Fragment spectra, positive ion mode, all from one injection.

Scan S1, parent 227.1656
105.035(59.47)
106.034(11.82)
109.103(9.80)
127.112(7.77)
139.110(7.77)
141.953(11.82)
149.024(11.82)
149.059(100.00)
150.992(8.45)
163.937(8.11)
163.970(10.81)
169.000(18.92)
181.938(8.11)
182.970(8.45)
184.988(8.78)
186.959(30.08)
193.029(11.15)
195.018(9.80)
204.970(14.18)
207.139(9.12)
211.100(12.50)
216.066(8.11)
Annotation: Best ion formula, uncertain: C13H23O3+. This spectrum alone may not be enough to confirm it. Some main peaks are unassigned, so the spectrum may be mixed. RT 703 s.

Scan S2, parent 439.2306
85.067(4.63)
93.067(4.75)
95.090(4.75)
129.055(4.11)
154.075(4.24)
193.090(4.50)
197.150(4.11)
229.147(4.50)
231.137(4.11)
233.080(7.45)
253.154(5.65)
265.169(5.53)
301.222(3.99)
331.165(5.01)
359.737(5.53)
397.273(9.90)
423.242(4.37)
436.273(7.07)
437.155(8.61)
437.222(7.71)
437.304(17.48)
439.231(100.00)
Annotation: Small ions: 129.055 C6H9O3+. RT 269 s.

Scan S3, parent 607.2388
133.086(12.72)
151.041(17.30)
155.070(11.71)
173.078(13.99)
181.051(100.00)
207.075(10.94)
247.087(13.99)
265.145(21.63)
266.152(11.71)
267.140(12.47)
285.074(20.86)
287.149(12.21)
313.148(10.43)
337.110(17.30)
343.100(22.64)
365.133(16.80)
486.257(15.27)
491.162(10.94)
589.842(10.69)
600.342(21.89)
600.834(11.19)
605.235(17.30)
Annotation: Best ion formula, uncertain: C30H39O13+. Another ion of the same compound would help confirm this. RT 191 s.

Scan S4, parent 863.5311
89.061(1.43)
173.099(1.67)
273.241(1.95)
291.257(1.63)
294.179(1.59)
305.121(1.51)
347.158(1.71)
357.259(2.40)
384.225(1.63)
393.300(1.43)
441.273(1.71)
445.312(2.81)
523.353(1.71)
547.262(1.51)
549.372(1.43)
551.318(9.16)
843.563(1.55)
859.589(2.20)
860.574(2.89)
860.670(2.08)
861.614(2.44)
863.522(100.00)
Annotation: Unknown. RT 464 s.

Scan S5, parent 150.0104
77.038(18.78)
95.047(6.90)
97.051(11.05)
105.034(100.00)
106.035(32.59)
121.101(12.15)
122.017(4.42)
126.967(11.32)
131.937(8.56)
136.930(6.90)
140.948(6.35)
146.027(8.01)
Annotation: Unassigned. RT 694 s.

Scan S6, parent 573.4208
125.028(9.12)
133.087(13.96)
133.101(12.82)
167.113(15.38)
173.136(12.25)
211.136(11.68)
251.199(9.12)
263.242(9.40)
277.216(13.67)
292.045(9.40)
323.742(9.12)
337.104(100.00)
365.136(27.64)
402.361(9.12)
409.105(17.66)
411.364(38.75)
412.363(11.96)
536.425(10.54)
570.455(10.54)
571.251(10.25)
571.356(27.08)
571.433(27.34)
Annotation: Small ions: 133.101 C10H13+. RT 423 s.

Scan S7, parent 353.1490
95.051(6.85)
97.062(9.14)
112.085(7.10)
112.990(12.94)
126.055(7.87) "C6H8NO2+"
172.084(7.10)
181.041(7.62)
189.043(17.26) "C10H7NO3+•"
191.060(24.11) "C13H7N2+"
192.060(11.93)
207.050(7.36)
208.093(7.10)
209.072(39.33) "C13H9N2O+"
219.052(100.00) "C11H9NO4+•"
220.048(11.17) "C10H8N2O4+•"
225.039(7.10)
237.061(90.87)
241.011(7.87)
267.110(9.64)
272.991(7.62)
307.144(13.45) "C19H19N2O2+"
309.137(11.42) "C19H19NO3+•"
Annotation: Likely formula C20H20N2O4 ([M+H]+, ion C20H21N2O4+). (p = 0.81). RT 42 s.

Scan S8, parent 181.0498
77.036(2.53)
95.047(4.65)
105.033(100.00) "C7H5O+"
106.038(4.65)
108.017(2.53)
112.992(9.96)
113.963(3.75)
115.008(3.27)
123.043(8.49) "C7H7O2+"
133.018(3.67)
135.121(2.78)
137.025(2.45)
149.014(3.18)
151.027(10.69)
153.057(6.37)
157.053(19.43)
158.051(4.00)
166.059(26.54)
171.027(5.96)
173.050(7.92)
178.996(5.31)
181.051(74.37) "C9H9O4+ (precursor)"
Annotation: Best ion formula, uncertain: C9H9O4+. Possibly formed in the source. (p = 0.83). RT 237 s.

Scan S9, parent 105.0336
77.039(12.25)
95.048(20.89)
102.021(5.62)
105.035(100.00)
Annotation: Ion formula C7H5O+; adduct and structure open. RT 673 s.

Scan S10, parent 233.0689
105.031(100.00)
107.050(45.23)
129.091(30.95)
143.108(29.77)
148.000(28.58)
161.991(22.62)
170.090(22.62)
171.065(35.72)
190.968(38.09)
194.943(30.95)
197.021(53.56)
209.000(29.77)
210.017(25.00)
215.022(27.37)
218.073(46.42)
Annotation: Small ions: 129.091 C7H13O2+, 107.050 C7H7O+. RT 77 s.

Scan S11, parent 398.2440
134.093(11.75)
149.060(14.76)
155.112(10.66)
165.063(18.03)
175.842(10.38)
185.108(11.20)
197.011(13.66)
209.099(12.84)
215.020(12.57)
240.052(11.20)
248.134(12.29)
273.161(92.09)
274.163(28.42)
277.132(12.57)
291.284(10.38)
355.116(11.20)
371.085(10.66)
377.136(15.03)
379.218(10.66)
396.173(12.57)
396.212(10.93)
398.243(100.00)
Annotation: Best ion formula, uncertain: C23H32N3O3+. A better scan would help confirm this. RT 199 s.

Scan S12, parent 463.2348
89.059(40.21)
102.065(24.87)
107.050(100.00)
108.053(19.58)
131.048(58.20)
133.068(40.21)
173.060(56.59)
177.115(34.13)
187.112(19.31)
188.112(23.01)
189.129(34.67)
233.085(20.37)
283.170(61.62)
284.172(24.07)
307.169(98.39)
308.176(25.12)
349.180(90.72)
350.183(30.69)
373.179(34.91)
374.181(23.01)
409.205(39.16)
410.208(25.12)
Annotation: Ion formula C25H35O8+; adduct and structure open. A better scan would help confirm this. RT 214 s.

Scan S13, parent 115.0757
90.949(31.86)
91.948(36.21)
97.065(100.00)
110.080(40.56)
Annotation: Likely formula C6H10O2 ([M+H]+, ion C6H11O2+). RT 68 s.

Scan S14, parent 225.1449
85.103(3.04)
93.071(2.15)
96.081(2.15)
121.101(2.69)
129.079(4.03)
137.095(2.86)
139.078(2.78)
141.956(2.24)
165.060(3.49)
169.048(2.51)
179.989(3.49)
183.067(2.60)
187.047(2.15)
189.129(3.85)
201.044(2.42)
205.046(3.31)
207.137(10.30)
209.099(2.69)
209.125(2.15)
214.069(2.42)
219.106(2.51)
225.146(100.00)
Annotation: No confident match or formula. RT 183 s.

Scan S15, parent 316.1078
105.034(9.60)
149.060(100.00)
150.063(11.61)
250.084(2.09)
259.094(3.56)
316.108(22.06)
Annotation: Not annotated. RT 210 s.

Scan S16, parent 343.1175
79.056(3.07)
105.034(18.41) "C7H5O+"
106.079(3.58)
113.021(3.27)
113.098(2.96)
133.030(5.11)
135.096(3.07)
149.060(45.80) "C9H9O2+"
163.075(100.00) "C10H11O2+"
164.077(8.69)
169.075(3.68)
193.112(3.99)
197.134(3.27)
201.162(3.78)
216.130(3.48)
249.143(2.96)
267.058(2.86)
272.216(2.96)
289.180(3.38)
294.204(2.86)
341.192(3.48)
341.238(8.80)
Annotation: Likely formula C19H18O6 ([M+H]+, ion C19H19O6+). (p = 0.73). RT 299 s.

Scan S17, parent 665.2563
79.081(1.37)
149.060(1.25) "C9H9O2+"
167.071(1.31) "C9H11O3+"
168.113(1.34)
181.048(13.44) "C7H10NaO4+"
182.052(3.55)
226.117(1.22)
261.105(3.60)
337.196(1.25) "C26H25+"
339.130(1.73) "C13H23O10+"
341.116(2.53)
345.112(2.56) "C22H17O4+"
411.147(1.52)
425.147(1.55)
425.176(1.40) "C19H30NaO9+"
425.233(1.19) "C26H33O5+"
427.107(1.28)
443.232(1.70)
583.953(1.37)
662.251(2.89)
663.385(1.34)
665.254(100.00) "C34H42NaO12+ (precursor)"
Annotation: Likely formula C34H42O12 ([M+Na]+, ion C34H42NaO12+). Likely class: Tannins. Another ion of the same compound would help confirm this. (p = 0.90). RT 236 s.

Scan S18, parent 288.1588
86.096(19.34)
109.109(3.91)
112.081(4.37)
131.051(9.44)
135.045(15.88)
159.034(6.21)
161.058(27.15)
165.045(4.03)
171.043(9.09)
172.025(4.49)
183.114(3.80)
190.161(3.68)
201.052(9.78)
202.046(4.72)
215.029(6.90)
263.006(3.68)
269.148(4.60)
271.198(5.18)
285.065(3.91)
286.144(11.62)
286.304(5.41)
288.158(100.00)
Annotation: Best ion formula, uncertain: C17H22NO3+. RT 288 s.

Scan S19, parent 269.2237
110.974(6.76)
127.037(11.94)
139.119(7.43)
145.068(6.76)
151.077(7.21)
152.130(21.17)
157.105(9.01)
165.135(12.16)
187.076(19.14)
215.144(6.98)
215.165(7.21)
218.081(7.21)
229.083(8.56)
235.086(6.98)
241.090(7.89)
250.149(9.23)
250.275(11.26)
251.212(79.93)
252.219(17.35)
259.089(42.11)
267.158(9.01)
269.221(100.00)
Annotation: Best ion formula, uncertain: C15H29N2O2+. A better scan would help confirm this. RT 218 s.

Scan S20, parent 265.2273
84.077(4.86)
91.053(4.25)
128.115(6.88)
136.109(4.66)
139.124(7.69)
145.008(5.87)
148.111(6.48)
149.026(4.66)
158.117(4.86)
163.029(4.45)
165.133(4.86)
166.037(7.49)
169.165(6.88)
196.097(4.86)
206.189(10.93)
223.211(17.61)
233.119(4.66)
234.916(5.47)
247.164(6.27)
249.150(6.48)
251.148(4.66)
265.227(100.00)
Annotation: Best ion formula, uncertain: C16H29N2O+. A better scan would help confirm this. RT 312 s.

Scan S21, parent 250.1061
82.067(9.06)
85.029(7.50)
105.034(13.75) "C7H5O+"
110.056(8.12)
130.066(26.25) "C9H8N+"
136.050(7.81)
136.072(12.82)
147.000(7.50)
158.061(15.94)
175.060(10.94)
186.055(30.32) "C11H8NO2+"
187.072(9.38)
190.087(19.07) "C11H12NO2+"
202.054(12.19)
204.984(9.06)
212.982(9.69)
218.082(100.00) "C12H12NO3+"
218.155(8.44)
219.053(7.50)
219.081(30.93)
221.091(9.06)
241.044(18.13)
Annotation: Likely formula C13H15NO4 ([M+H]+, ion C13H16NO4+). A better scan would help confirm this. (p = 0.71). RT 64 s.

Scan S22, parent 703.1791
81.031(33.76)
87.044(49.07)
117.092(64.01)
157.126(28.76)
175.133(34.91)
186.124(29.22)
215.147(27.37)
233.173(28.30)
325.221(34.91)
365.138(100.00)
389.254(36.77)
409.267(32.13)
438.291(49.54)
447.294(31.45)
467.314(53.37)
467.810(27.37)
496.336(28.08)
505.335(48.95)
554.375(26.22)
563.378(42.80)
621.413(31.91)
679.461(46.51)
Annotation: Small ions: 117.092 C6H13O2+, 87.044 C4H7O2+. RT 630 s.

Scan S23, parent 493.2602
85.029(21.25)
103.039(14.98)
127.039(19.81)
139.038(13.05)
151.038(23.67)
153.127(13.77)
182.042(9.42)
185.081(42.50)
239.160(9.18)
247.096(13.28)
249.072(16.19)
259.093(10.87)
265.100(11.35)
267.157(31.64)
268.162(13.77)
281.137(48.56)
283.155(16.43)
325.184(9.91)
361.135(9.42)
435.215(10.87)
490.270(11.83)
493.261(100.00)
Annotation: Small ions: 127.039 C6H7O3+, 103.039 C4H7O3+, 85.029 C4H5O2+. RT 157 s.

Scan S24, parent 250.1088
126.032(8.89)
126.053(10.13)
130.065(19.02) "C9H8N+"
136.073(23.01)
148.948(7.98)
152.118(7.67)
158.062(11.04)
159.070(14.11)
169.053(11.96) "C11H7NO+•"
175.068(11.96)
182.929(7.67)
183.101(10.74) "C10H15O3+"
186.055(64.75) "C11H8NO2+"
187.034(8.59)
202.057(7.67)
203.055(17.79)
218.007(7.67)
218.080(100.00) "C12H12NO3+"
219.083(14.72)
221.080(9.20) "C12H13O4+"
231.172(7.98)
237.024(8.59)
Annotation: Likely formula C13H15NO4 ([M+H]+, ion C13H16NO4+). A better scan would help confirm this. (p = 0.71). RT 63 s.

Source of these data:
Organism: Homo sapiens
Mass spectrometer: maXis
Preparation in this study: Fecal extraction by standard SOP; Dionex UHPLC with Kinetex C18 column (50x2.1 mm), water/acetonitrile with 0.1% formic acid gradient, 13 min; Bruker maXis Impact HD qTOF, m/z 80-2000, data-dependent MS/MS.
Material: feces
Title: Danone fermentation study
Tags: fecal, fermentation, fermented foods
